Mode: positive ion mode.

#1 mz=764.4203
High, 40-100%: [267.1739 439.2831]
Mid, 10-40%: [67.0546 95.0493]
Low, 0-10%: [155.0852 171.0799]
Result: By mass alone: 95.0493 C6H7O+, 67.0546 C5H7+. Retention time: 771 s.

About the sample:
Species: Solanum caavurana
MS platform: Q Exactive Plus
Preparation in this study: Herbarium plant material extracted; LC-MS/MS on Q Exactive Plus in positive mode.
Sample metadata: material: herbarium plant specimen; method: positive mode, Q Exactive Plus
Title: RFA Herbarium Solanum samples 2018
MassIVE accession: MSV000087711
